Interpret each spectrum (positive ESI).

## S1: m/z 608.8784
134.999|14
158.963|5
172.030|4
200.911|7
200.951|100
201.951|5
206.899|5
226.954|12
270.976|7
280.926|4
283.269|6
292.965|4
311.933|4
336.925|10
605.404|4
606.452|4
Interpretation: Likely inorganic or metal-containing ion. Confidence 0.80. Retention time: 9.2 min.

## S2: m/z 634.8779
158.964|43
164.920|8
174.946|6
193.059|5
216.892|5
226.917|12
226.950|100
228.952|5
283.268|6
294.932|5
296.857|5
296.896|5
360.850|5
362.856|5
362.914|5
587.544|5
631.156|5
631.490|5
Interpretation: Likely inorganic or metal-containing ion. This scan alone may not settle the call. Confidence 0.78. Retention time: 9.2 min.

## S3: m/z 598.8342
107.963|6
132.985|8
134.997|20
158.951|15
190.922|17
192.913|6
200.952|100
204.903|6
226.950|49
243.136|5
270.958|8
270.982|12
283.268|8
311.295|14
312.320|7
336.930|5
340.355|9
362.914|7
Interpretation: Likely inorganic or metal-containing ion. This scan alone may not settle the call. Confidence 0.77. Retention time: 9.3 min.

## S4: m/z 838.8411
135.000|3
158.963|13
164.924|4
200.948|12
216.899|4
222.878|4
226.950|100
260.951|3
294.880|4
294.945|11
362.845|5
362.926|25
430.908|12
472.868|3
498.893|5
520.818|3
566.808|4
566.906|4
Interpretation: Reads as salt cluster ion (C12H8O20F6Na11+). Confidence 0.89. Retention time: 9.3 min.

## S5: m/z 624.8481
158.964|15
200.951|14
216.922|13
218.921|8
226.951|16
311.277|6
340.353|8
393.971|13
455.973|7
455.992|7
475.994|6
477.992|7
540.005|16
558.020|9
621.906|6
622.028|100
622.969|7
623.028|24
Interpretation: Likely inorganic or metal-containing ion. This scan alone may not settle the call. Confidence 0.74. Retention time: 9.3 min.

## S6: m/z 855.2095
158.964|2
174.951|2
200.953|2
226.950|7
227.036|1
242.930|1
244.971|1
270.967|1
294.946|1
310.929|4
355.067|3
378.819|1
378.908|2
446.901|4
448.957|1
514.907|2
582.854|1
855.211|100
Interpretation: Best ion formula, uncertain: C42H40NaO18+. This scan alone may not settle the call. Retention time: 9.3 min.

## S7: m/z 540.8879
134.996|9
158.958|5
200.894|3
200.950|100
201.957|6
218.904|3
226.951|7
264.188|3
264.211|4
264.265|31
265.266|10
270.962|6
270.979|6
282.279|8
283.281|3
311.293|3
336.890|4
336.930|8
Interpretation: Likely inorganic or metal-containing ion. This scan alone may not settle the call. Confidence 0.78. Retention time: 9.3 min.

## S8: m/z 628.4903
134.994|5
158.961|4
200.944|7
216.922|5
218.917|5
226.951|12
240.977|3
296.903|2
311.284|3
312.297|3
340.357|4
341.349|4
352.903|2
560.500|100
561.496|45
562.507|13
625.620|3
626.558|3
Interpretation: Best ion formula, uncertain: C37H67NNaO5+. This ion alone may not settle the call. Confidence 0.60. Retention time: 9.4 min.

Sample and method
Source given for the study: animalia
Acquired on: maXis
Preparation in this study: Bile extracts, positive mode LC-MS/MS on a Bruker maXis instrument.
Method: positive mode LC-MS/MS, maXis
Material: bile
Title: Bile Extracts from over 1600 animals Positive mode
